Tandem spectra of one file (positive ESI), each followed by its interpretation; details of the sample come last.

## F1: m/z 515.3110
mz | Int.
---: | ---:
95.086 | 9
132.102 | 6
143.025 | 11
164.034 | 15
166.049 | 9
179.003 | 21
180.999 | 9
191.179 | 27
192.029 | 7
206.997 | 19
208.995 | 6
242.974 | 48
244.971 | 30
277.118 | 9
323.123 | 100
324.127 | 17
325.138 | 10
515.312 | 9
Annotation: Low-mass fragments fit 95.086 C7H11+. Elutes at 780 s.

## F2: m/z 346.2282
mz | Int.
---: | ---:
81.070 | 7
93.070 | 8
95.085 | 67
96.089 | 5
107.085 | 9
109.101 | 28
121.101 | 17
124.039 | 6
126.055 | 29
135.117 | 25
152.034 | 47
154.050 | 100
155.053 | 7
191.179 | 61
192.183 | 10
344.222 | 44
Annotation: Low-mass fragments fit 109.101 C8H13+, 107.085 C8H11+, 95.085 C7H11+, 93.070 C7H9+, 81.070 C6H9+. Elutes at 787 s.

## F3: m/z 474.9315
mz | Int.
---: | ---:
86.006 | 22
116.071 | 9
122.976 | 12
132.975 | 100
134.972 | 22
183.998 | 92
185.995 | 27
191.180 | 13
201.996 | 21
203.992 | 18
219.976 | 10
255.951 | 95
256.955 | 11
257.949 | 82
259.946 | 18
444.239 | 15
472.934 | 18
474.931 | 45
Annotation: Low-mass fragments fit 116.071 C5H10NO2+. Elutes at 788 s.

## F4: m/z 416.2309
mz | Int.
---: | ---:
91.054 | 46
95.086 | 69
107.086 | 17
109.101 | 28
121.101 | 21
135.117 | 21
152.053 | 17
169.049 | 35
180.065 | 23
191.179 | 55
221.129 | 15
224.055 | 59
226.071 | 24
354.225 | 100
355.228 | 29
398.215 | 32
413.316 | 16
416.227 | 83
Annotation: Low-mass fragments fit 109.101 C8H13+, 107.086 C8H11+, 95.086 C7H11+, 91.054 C7H7+. Often a marker: 91.054 (benzyl or tropylium); isomers are possible. Elutes at 791 s.

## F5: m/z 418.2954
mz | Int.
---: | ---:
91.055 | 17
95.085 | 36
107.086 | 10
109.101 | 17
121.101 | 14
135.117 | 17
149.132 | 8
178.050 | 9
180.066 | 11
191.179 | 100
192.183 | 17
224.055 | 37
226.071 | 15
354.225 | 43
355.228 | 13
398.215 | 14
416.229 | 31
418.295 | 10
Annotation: Tentative composition C25H40NO4+. Elutes at 798 s.
Peak formulas, by exact mass: 418.295 = C25H40NO4+ (precursor); 180.066 = C9H10NO3+; 178.050 = C9H8NO3+; 149.132 = C11H17+; 109.101 = C8H13+; 107.086 = C8H11+; 95.085 = C7H11+; 91.055 = C7H7+

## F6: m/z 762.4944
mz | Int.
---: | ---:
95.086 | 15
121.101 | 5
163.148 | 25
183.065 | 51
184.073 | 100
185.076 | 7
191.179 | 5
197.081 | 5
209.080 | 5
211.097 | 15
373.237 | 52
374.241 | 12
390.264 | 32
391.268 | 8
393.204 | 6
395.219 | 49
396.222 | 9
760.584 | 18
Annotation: Low-mass fragments fit 163.148 C12H19+, 95.086 C7H11+. Elutes at 799 s.

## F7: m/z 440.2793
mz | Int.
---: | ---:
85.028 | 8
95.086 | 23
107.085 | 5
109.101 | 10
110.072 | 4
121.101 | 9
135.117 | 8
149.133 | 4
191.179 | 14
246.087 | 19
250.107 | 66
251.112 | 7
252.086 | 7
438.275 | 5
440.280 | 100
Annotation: Candidate ion formulas, none certain: C27H38NO4+ (84% of fragment height). If right, neutral C27H37NO4, [M+H]+. Assuming C27H38NO4+: fragment formulas: 250.107 C13H16NO4+, 149.133 C11H17+, 109.101 C8H13+, 107.085 C8H11+, 95.086 C7H11+, 85.028 C4H5O2+. Elutes at 804 s.

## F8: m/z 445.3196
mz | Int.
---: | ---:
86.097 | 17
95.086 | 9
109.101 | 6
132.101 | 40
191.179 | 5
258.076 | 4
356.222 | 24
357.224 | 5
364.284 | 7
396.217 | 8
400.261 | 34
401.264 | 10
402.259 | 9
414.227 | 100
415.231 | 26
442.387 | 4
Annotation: Losses from the precursor: C2H7N to 400.261. Low-mass fragments fit 109.101 C8H13+, 95.086 C7H11+, 86.097 C5H12N+. Often a marker: 86.097 (leucine or isoleucine immonium); isomers are possible. Elutes at 809 s.

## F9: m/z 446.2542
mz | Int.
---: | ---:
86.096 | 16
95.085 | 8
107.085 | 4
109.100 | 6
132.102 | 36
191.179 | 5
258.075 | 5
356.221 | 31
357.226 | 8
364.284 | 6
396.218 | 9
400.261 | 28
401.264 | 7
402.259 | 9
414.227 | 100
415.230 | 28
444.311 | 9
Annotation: Tentatively C=C1CCCC2C1(C)CCC(C)C2(C)Cc1cc(C(=O)OC)c(O)c(NC(=O)CO)c1O or a related isomer (C25H35NO6, [M+H]+). Elutes at 811 s.
Peak formulas, by exact mass: 414.227 = C24H32NO5+ loss of CH4O; 396.218 = C24H30NO4+ loss of CH6O2; 356.221 = C22H30NO3+ loss of C3H6O3; 258.075 = C14H12NO4+ loss of C11H24O2; 132.102 = C6H14NO2+; 109.100 = C8H13+; 107.085 = C8H11+; 95.085 = C7H11+; 86.096 = C5H12N+
Structure candidates for C25H35NO6 [M+H]+, most likely first: C=C1CCCC2C1(C)CCC(C)C2(C)Cc1cc(C(=O)OC)c(O)c(NC(=O)CO)c1O 0.24; C=C1C(C)CCCC1(C)CCC(C)=CCC1=C(O)C(NC(C(=O)O)C(C)O)=CC(=O)C1=O 0.03; not listed 0.73

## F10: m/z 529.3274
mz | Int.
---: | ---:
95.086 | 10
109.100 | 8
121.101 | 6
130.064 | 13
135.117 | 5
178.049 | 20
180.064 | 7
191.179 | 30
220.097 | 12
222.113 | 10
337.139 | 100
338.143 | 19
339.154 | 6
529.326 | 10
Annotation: Low-mass fragments fit 95.086 C7H11+. Candidate ion formulas, none certain: C30H45N2O6+ (91% of fragment height). Elutes at 811 s.

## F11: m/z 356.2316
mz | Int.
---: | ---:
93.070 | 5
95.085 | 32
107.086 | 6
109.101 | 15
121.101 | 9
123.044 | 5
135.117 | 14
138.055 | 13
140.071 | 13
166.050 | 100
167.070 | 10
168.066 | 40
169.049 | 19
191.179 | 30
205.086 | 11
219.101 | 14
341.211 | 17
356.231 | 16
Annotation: Low-mass fragments fit 109.101 C8H13+, 107.086 C8H11+, 95.085 C7H11+. Elutes at 816 s.

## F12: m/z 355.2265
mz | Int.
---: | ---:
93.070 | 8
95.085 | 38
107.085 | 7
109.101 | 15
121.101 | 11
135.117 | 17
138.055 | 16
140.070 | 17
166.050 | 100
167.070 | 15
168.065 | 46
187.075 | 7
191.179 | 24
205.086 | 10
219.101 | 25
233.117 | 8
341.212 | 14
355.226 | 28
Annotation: Low-mass fragments fit 109.101 C8H13+, 107.085 C8H11+, 95.085 C7H11+, 93.070 C7H9+. Elutes at 825 s.

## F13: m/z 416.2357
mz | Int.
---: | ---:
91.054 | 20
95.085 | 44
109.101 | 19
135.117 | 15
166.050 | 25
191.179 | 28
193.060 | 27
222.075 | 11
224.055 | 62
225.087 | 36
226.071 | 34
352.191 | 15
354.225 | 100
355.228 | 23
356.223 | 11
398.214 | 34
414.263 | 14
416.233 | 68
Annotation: Low-mass fragments fit 109.101 C8H13+, 95.085 C7H11+, 91.054 C7H7+. Often a marker: 91.054 (benzyl or tropylium); isomers are possible. Elutes at 826 s.

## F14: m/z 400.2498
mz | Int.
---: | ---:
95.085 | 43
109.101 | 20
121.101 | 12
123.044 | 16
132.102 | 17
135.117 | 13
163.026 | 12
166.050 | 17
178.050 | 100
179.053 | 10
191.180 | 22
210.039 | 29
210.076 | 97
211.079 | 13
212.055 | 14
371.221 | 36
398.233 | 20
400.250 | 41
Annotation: Low-mass fragments fit 109.101 C8H13+, 95.085 C7H11+. Elutes at 828 s.

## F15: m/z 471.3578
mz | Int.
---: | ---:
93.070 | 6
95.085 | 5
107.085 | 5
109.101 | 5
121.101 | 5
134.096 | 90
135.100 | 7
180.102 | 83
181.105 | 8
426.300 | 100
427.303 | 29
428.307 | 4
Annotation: Tentative composition C29H47N2O3+. Elutes at 835 s.
Peak formulas, by exact mass: 426.300 = C27H40NO3+ loss of C2H7N; 180.102 = C10H14NO2+; 134.096 = C9H12N+; 109.101 = C8H13+; 107.085 = C8H11+; 95.085 = C7H11+; 93.070 = C7H9+

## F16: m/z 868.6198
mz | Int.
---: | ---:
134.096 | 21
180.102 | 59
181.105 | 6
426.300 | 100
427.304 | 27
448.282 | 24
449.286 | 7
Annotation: C54H82N3O6+; most likely C27H39NO3 as [2M+NH4]+. No structure assigned. Another ion of the same compound would help confirm this. Elutes at 836 s.
Peak formulas, by exact mass: 426.300 = C27H40NO3+; 180.102 = C10H14NO2+; 134.096 = C9H12N+

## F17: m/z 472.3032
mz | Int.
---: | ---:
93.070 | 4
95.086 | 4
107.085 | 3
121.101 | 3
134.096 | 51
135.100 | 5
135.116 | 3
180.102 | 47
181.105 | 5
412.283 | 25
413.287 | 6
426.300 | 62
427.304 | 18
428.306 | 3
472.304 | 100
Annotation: C26H43NNaO5+; most likely C26H43NO5 as [M+Na]+. No structure assigned. A better scan would help confirm this. Elutes at 845 s.
Peak formulas, by exact mass: 472.304 = C26H43NNaO5+ (precursor); 426.300 = C25H41NNaO3+ loss of CH2O2; 180.102 = C10H14NO2+; 134.096 = C9H12N+; 107.085 = C8H11+; 95.086 = C7H11+; 93.070 = C7H9+

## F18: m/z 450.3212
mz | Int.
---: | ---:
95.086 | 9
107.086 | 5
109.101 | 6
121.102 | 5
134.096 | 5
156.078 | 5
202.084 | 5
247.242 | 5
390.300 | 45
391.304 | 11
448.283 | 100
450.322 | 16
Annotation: The ion is C26H44NO5+. Elutes at 845 s.

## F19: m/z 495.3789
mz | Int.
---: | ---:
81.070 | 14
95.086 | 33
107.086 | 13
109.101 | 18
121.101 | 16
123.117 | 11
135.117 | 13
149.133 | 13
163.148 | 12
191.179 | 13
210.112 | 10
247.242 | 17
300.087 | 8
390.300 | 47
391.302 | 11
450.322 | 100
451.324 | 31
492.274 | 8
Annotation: Tentative composition C28H51N2O5+. Elutes at 846 s.
Peak formulas, by exact mass: 450.322 = C26H44NO5+ loss of C2H7N; 390.300 = C24H40NO3+ loss of C4H11NO2; 247.242 = C18H31+; 210.112 = C11H16NO3+; 163.148 = C12H19+; 149.133 = C11H17+; 123.117 = C9H15+; 109.101 = C8H13+; 107.086 = C8H11+; 95.086 = C7H11+; 81.070 = C6H9+

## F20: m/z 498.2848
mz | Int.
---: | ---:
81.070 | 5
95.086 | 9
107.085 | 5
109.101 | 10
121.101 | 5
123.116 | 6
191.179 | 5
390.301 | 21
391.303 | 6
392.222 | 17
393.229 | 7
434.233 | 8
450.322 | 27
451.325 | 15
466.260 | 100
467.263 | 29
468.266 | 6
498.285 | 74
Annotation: Losses from the precursor: CH4O to 466.260. Low-mass fragments fit 109.101 C8H13+, 95.086 C7H11+, 81.070 C6H9+. Candidate ion formulas, none certain: C29H40NO6+ (79% of fragment height). Elutes at 855 s.

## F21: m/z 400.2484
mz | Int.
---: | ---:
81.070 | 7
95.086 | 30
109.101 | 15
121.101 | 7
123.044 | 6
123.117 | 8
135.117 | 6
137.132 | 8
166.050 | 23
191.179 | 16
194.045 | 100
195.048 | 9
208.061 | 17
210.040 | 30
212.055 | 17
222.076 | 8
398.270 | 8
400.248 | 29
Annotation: Low-mass fragments fit 137.132 C10H17+, 123.117 C9H15+, 109.101 C8H13+, 95.086 C7H11+, 81.070 C6H9+. Elutes at 862 s.

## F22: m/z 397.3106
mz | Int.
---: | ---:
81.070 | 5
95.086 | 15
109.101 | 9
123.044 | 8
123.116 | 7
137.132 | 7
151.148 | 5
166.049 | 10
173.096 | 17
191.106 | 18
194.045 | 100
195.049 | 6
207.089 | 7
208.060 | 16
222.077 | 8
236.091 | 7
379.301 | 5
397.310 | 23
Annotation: The ion is C27H41O2+. A better scan would help confirm this. Some main peaks are unassigned, so the spectrum may be mixed. Elutes at 862 s.

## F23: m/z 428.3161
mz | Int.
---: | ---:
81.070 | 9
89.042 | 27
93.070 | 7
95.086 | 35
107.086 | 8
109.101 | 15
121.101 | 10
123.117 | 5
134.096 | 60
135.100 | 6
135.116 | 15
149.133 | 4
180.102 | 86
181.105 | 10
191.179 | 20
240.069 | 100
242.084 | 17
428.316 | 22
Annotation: Tentative composition C27H42NO3+. Elutes at 911 s.
Peak formulas, by exact mass: 428.316 = C27H42NO3+ (precursor); 180.102 = C10H14NO2+; 149.133 = C11H17+; 134.096 = C9H12N+; 123.117 = C9H15+; 109.101 = C8H13+; 107.086 = C8H11+; 95.086 = C7H11+; 93.070 = C7H9+; 81.070 = C6H9+

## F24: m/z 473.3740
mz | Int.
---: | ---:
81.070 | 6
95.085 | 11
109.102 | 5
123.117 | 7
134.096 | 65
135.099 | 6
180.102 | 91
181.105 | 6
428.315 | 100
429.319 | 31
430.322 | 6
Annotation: Tentative composition C29H49N2O3+. Elutes at 912 s.
Peak formulas, by exact mass: 428.315 = C27H42NO3+ loss of C2H7N; 180.102 = C10H14NO2+; 134.096 = C9H12N+; 123.117 = C9H15+; 109.102 = C8H13+; 95.085 = C7H11+; 81.070 = C6H9+

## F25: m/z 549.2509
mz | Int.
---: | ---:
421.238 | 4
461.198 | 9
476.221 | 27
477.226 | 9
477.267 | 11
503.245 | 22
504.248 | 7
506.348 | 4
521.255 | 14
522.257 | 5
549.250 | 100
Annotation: C33H33N4O4+; most likely C33H32N4O4 as [M+H]+. No structure assigned. A better scan would help confirm this. Elutes at 917 s.
Peak formulas, by exact mass: 549.250 = C33H33N4O4+ (precursor); 521.255 = C32H33N4O3+ loss of CO; 503.245 = C32H31N4O2+ loss of CH2O2; 477.267 = C31H33N4O+ loss of C2O3; 476.221 = C32H30NO3+ loss of CH3N3O; 461.198 = C29H25N4O2+ loss of C4H8O2
Structure candidates for C33H32N4O4 [M+H]+, most likely first: C=Cc1c(C)c2cc3nc4c5c6nc(cc7[nH]c(cc1[nH]2)c(C)c7CC)C(C)=C6C(=O)OC5(O)C(=O)CCC4C3C 0.07; C=CC1=C(C)c2cc3[nH]c(c4c5[nH]c(cc6nc(cc1n2)C(C)=C6CC)c(C)c5C(=O)OC4=O)C(CCC=O)C3C (in silico) 0.07; not listed 0.86

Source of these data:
Sample origin: Dactylospongia (sponge)
Setting: Solomon Islands
Material: frozen sponge tissue
Method: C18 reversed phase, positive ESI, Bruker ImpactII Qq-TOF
Extract: dichloromethane-methanol (1:1)
Study: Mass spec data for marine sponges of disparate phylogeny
